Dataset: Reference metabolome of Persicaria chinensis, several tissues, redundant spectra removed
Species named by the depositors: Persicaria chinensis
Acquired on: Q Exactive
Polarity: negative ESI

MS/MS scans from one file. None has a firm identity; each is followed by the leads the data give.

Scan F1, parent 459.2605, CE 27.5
59.0139/100 <C2H3O2->,
71.0139/19 <C3H3O2->,
89.0246/15 <C3H5O3->,
101.0245/12 <C4H5O3->,
113.0245/7 <C5H5O3->,
73.0295/6 <C3H5O2->,
399.2401/6 <C21H35O7->,
417.2480/5,
255.0304/5,
85.0296/5 <C4H5O2->,
161.0457/5 <C6H9O5->,
227.0356/5 <C13H7O4->,
285.0406/4,
119.0345/4
Identity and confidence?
Ion C23H39O9-, likely [M-H]- of C23H40O9; structure open. (p = 0.73)

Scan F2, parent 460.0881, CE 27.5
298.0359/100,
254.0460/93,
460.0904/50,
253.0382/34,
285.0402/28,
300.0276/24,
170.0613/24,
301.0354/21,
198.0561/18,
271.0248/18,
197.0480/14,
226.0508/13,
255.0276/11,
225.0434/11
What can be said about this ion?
Losses from the precursor: C6H10O5 to 298.0359.

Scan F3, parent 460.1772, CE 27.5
460.1772/100 <C27H26NO6- precursor>,
297.1133/43 <C18H17O4->,
430.1299/41 <C25H20NO6->,
267.0664/23 <C16H11O4->,
296.1056/21 <C18H16O4-•>,
445.1539/20 <C26H23NO6-•>,
283.0977/14 <C17H15O4->,
282.0901/13 <C17H14O4-•>,
281.0825/13 <C17H13O4->,
299.0565/10 <C16H11O6->,
121.0297/10 <C7H5O2->,
239.0718/8 <C15H11O3->,
268.0731/6,
284.0329/5 <C15H8O6-•>
Which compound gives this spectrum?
Ion C27H26NO6-, likely [M-H]- of C27H27NO6; structure open. (p = 0.74)

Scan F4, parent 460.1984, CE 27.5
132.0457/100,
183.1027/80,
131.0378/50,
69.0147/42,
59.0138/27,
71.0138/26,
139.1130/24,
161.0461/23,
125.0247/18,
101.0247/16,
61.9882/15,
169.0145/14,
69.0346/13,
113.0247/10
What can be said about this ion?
Ranked ion formulas (unconfirmed): C24H30NO8- (score 0.89, explains 90%). Under C24H30NO8-: peaks explained: 183.1027 C10H15O3-, 169.0145 C7H5O5-, 161.0461 C6H9O5-, 139.1130 C9H15O-, 132.0457 C8H6NO-, 125.0247 C6H5O3-, 113.0247 C5H5O3-, 101.0247 C4H5O3-, 71.0138 C3H3O2-, 69.0346 C4H5O-, 59.0138 C2H3O2-.

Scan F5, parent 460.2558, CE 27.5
315.0513/100,
300.0277/97,
417.2511/65 <C21H37O8->,
169.0145/56 <C7H5O5->,
125.0247/46 <C6H5O3->,
71.0139/43 <C3H3O2->,
271.0250/38,
59.0138/38 <C2H3O2->,
89.0246/30 <C3H5O3->,
123.0088/28,
101.0246/26 <C4H5O3->,
113.0245/21 <C5H5O3->,
170.0174/21,
161.0450/16 <C6H9O5->
Identity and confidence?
Ion formula probably C22H38NO9-. (p = 0.57)

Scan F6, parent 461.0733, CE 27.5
312.9992/100,
461.0728/71 <C21H17O12- precursor>,
328.0225/68,
297.9756/49,
269.9807/26,
285.0043/14,
446.0499/8,
314.0035/7,
59.0139/6 <C2H3O2->,
329.0264/5,
299.0172/5,
298.9817/4,
125.0246/4 <C6H5O3->,
135.0450/2
Identity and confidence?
Tentatively COc1c(O)cc2c(=O)oc3c(OC)c(OC4OCC(O)C(O)C4O)cc4c(=O)oc1c2c34 or a related isomer (C21H18O12, [M-H]-). Likely class: Tannins. (p = 0.52).
Candidates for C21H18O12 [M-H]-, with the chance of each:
0.10 COc1c(O)cc2c(=O)oc3c(OC)c(OC4OCC(O)C(O)C4O)cc4c(=O)oc1c2c34
0.03 COc1cc2c(=O)oc3c(OC)c(OC4OC(CO)C(O)C4O)cc4c(=O)oc(c1O)c2c34
0.87 not listed

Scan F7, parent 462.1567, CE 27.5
299.0928/100 <C17H15O5->,
269.0458/74 <C15H9O5->,
284.0693/64 <C16H12O5-•>,
462.1564/49 <C26H24NO7- precursor>,
241.0508/34 <C14H9O4->,
61.9884/18,
285.0736/9,
300.0948/8,
325.0715/8 <C18H13O6->,
270.0505/8,
213.0557/6 <C13H9O3->,
310.0485/5,
239.0349/4,
197.0609/3
What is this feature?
Ion formula probably C26H24NO7-. (p = 0.80)

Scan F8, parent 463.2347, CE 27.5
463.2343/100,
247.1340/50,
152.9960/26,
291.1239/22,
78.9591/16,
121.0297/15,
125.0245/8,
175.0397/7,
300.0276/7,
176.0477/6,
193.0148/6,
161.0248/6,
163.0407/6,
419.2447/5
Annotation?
Losses from the precursor: CO2 to 419.2447. Fragments with one fitting formula: 125.0245 C6H5O3-.

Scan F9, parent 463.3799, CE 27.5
463.3806/100 <C29H51O4- precursor>,
303.2689/21 <C21H35O->,
387.3633/18 <C27H47O->,
417.3720/11,
69.0346/9 <C4H5O->,
72.9930/9 <C2HO3->,
109.0661/6 <C7H9O->,
111.9876/4,
352.0569/4,
65.9122/4,
182.1221/4,
260.0265/4,
111.0459/4 <C6H7O2->,
262.8177/4
What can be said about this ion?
Ion formula probably C29H51O4-. (p = 0.87)

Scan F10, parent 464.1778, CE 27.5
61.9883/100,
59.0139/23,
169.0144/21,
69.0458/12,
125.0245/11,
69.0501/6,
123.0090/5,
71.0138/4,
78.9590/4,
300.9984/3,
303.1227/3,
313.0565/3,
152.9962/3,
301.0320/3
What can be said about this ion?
Fragments with one fitting formula: 125.0245 C6H5O3-, 69.0458 C3H5N2-, 59.0139 C2H3O2-.

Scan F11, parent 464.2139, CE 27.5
289.1658/100 <C14H25O6->,
71.0139/56 <C3H3O2->,
101.0246/54 <C4H5O3->,
131.0354/48 <C5H7O4->,
341.0666/45,
125.0245/42 <C6H5O3->,
301.0339/39,
161.0459/37 <C6H9O5->,
169.0144/34 <C7H5O5->,
85.0296/32 <C4H5O2->,
59.0139/29 <C2H3O2->,
113.0246/26 <C5H5O3->,
177.0196/26 <C9H5O4->,
302.0381/22
What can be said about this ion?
Ion formula probably C20H34NO11-. (p = 0.83).
Candidates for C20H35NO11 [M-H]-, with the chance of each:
0.13 CC(C)CC1CC(=O)N(CC2(O)OC(CO)C(OC3OC(CO)C(O)C(O)C3O)C2O)C1
0.11 CC(C)CC1CC(=O)N(C2OC(CO)C(OC3OC(CO)C(O)C(O)C3O)C(O)C2O)C1
0.05 CC(C)CC1CC(=O)N(CC2(O)OCC(O)C(OC3OC(CO)C(O)C(O)C3O)C2O)C1 (in silico)
0.71 not listed

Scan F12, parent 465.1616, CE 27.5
195.0664/100 <C10H11O4->,
59.0138/73 <C2H3O2->,
165.0194/42 <C8H5O4->,
180.0429/31 <C9H8O4-•>,
141.0196/15 <C6H5O4->,
243.0875/15 <C11H15O6->,
303.0733/5 <C12H15O9->,
137.0247/4 <C7H5O3->,
125.0246/4,
196.0698/3,
169.0144/3,
123.0092/2
What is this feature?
Tentatively COc1cc(C(O)C(O)CO)cc(OC)c1OC1OC(CO)C(O)C(O)C1O or a related isomer (C17H26O11, [M+CH3COO]-). (p = 0.56).
Candidates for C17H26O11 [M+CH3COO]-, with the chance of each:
0.56 COc1cc(C(O)C(O)CO)cc(OC)c1OC1OC(CO)C(O)C(O)C1O
0.44 not listed

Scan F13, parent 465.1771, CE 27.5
465.1769/100 <C23H29O10- precursor>,
169.0144/34 <C7H5O5->,
125.0246/28 <C6H5O3->,
123.0090/20,
303.1238/13 <C17H19O5->,
151.0040/10,
211.0247/9 <C9H7O6->,
78.9591/8,
139.0040/8,
168.0064/8 <C7H4O5-•>,
107.0142/7,
140.0117/6 <C6H4O4-•>,
271.0474/5,
71.0139/5 <C3H3O2->
Annotation?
Ion formula probably C23H29O10-. (p = 0.76)

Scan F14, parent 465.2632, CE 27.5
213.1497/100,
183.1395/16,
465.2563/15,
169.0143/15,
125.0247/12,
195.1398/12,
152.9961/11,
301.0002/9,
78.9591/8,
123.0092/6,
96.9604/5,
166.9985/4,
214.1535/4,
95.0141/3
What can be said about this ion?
Ranked ion formulas (unconfirmed): C22H42O8P- (score 0.88, explains 71%). Top candidate: [M-H]- of C22H43O8P. Under C22H42O8P-: assigned ions: 213.1497 C12H21O3-, 195.1398 C12H19O2-, 183.1395 C11H19O2-, 169.0143 C7H5O5-, 152.9961 C3H6O5P-, 125.0247 C6H5O3-, 78.9591 O3P-.

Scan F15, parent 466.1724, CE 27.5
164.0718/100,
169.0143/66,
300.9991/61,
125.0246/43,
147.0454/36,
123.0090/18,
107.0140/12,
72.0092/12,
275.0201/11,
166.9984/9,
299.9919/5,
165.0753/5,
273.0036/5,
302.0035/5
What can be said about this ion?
Ranked ion formulas (unconfirmed): C22H28NO10- (score 0.82, explains 68%). Top candidate: [M-H]- of C22H29NO10. Under C22H28NO10-: main product ions: 275.0201 C13H7O7-, 169.0143 C7H5O5-, 164.0718 C9H10NO2-, 147.0454 C9H7O2-, 125.0246 C6H5O3-, 72.0092 C2H2NO2-.

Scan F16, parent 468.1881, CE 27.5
169.0144/100 <C7H5O5->,
263.1291/86 <C15H19O4->,
125.0248/86 <C6H5O3->,
275.0208/59,
139.0772/33 <C8H11O2->,
245.1195/30 <C15H17O3->,
59.0138/24 <C2H3O2->,
71.0137/23 <C3H3O2->,
123.0087/20,
370.0431/19,
249.0400/19 <C12H9O6->,
61.9884/18,
67.0417/17,
215.7774/17
Best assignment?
Ion formula probably C22H30NO10-. (p = 0.51)

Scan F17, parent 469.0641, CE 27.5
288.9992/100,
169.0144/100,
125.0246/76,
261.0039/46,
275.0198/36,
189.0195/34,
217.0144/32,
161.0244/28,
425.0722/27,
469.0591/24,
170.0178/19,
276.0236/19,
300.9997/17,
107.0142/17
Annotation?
Fragments with one fitting formula: 125.0246 C6H5O3-. Ranked ion formulas (unconfirmed): C20H13N4O10- (score 0.31, explains 89%).

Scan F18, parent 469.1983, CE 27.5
469.1982/100 <C25H29N2O7- precursor>,
152.0719/59 <C8H10NO2->,
122.0614/37 <C7H8NO->,
216.1031/21 <C13H14NO2->,
260.1292/21 <C15H18NO3->,
425.2149/9,
169.0144/6 <C7H5O5->,
188.0722/5 <C11H10NO2->,
162.0564/5 <C9H8NO2->,
125.0247/5 <C6H5O3->,
339.0992/5 <C18H15N2O5->,
107.0379/5,
94.0664/4 <C6H8N->,
275.0203/4 <C13H7O7->
Annotation?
Ion C25H29N2O7-, likely [M-H]- of C25H30N2O7; structure open. (p = 0.85)

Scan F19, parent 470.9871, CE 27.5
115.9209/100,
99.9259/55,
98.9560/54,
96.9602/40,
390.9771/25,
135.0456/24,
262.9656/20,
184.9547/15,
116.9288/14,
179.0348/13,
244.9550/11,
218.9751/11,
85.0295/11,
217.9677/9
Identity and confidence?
Reads as inorganic or metal-containing ion. (p = 0.65)

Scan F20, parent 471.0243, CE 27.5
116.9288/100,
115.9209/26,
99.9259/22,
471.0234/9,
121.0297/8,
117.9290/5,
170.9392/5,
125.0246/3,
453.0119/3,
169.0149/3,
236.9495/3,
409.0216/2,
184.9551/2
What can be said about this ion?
Reads as inorganic or metal-containing ion. (p = 0.80)

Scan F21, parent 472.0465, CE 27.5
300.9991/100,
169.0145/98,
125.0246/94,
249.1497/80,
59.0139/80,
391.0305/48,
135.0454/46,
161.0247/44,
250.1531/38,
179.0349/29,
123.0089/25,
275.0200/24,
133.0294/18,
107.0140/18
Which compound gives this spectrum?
Fragments with one fitting formula: 125.0246 C6H5O3-, 59.0139 C2H3O2-.

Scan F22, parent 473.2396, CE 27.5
59.0139/100 <C2H3O2->,
251.1654/95 <C15H23O3->,
162.0564/10,
206.0460/7,
207.0494/6,
241.0145/6,
252.1690/5,
270.0165/4,
61.9883/4,
271.0245/4,
71.0138/4,
163.0598/4,
113.0248/4,
245.0095/4
What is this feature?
Ion formula probably C23H37O10-. (p = 0.83)

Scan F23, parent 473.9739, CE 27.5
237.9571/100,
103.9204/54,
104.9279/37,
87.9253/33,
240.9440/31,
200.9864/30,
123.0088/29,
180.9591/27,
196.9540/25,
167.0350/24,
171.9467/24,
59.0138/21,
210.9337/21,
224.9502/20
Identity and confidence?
Reads as inorganic or metal-containing ion. (p = 0.65)

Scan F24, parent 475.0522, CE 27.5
299.9917/100,
475.0510/36 <C21H15O13- precursor>,
300.9992/28,
300.0272/6,
301.0356/5 <C15H9O7->,
271.0254/4,
68.9605/4,
216.0067/3,
244.0011/3,
255.0300/2,
200.0117/2
Annotation?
Tentatively Ellagic acid acetyl-arabinoside, CC(=O)OC1COC(Oc2cc3c(=O)oc4c(O)c(O)cc5c(=O)oc(c2O)c3c45)C(O)C1O or a related isomer (C21H16O13, [M-H]-). Likely class: Tannins. (p = 0.52).
Candidates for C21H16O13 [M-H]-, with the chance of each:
0.13 Ellagic acid acetyl-arabinoside, CC(=O)OC1COC(Oc2cc3c(=O)oc4c(O)c(O)cc5c(=O)oc(c2O)c3c45)C(O)C1O
0.08 CC(=O)OC1C(O)COC(Oc2cc3c(=O)oc4c(O)c(O)cc5c(=O)oc(c2O)c3c45)C1O (in silico)
0.04 CC(=O)OCC1OC(Oc2cc3c(=O)oc4c(O)c(O)cc5c(=O)oc(c2O)c3c45)C(O)C1O (in silico)
0.75 not listed

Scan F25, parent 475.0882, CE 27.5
300.0279/100 <C15H8O7-•>,
301.0353/90 <C15H9O7->,
271.0250/57,
475.0884/49 <C22H19O12- precursor>,
255.0300/30,
151.0040/14,
243.0299/14 <C13H7O5->,
178.9988/6,
433.0785/5 <C20H17O11->,
302.0377/5,
272.0288/5,
163.0040/4,
121.0294/4 <C7H5O2->,
109.0296/4
What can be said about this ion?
Tentatively CC(=O)OC1C(CO)OC(Oc2c(-c3ccc(O)c(O)c3)oc3cc(O)cc(O)c3c2=O)C1O or a related isomer (C22H20O12, [M-H]-). Likely class: Flavonoids. (p = 0.52)

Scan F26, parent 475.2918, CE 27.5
475.2915/100 <C24H43O9- precursor>,
59.0139/27 <C2H3O2->,
300.0274/23,
301.0343/18,
71.0139/14 <C3H3O2->,
271.0250/13,
89.0246/13 <C3H5O3->,
295.2282/10 <C18H31O3->,
313.2386/8 <C18H33O4->,
101.0246/8 <C4H5O3->,
169.0144/7 <C7H5O5->,
255.0303/6,
85.0296/6 <C4H5O2->,
113.0246/5 <C5H5O3->
Annotation?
Ion C24H43O9-, likely [M-H]- of C24H44O9; structure open. (p = 0.79)

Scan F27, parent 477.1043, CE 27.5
300.0276/100 <C15H8O7-•>,
315.0513/89 <C16H11O7->,
271.0249/42,
477.1046/28 <C22H21O12- precursor>,
255.0300/20,
301.0329/11,
299.0199/11,
243.0300/8 <C13H7O5->,
316.0546/7,
151.0038/4,
272.0305/3,
69.0671/3,
227.0344/2
Identity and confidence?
Tentatively Neochilenin, COc1c(-c2ccc(OC3OC(CO)C(O)C(O)C3O)c(O)c2)oc2cc(O)cc(O)c2c1=O or a related isomer (C22H22O12, [M-H]-). Likely class: Flavonoids. (p = 0.52)

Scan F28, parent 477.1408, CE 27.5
477.1403/100 <C23H25O11- precursor>,
169.0143/60 <C7H5O5->,
125.0246/49 <C6H5O3->,
148.0532/27 <C9H8O2-•>,
301.0354/25 <C15H9O7->,
313.0566/20 <C13H13O9->,
151.0038/19,
123.0089/19,
107.0139/14,
163.0767/10 <C10H11O2->,
139.0037/9,
168.0065/8 <C7H4O5-•>,
140.0117/7 <C6H4O4-•>,
111.0089/5 <C5H3O3->
What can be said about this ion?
Tentatively C=CCc1ccc(OC2OC(COC(=O)c3cc(O)c(O)c(O)c3)C(O)C(O)C2O)c(OC)c1 or a related isomer (C23H26O11, [M-H]-). Likely class: Organooxygen compounds. (p = 0.51).
Candidates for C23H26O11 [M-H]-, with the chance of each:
0.40 C=CCc1ccc(OC2OC(COC(=O)c3cc(O)c(O)c(O)c3)C(O)C(O)C2O)c(OC)c1
0.60 not listed

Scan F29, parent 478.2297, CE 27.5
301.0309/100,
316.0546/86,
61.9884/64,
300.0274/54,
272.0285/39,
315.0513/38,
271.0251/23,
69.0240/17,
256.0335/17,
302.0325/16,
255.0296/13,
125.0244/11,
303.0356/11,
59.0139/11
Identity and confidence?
Fragments with one fitting formula: 125.0244 C6H5O3-, 59.0139 C2H3O2-.
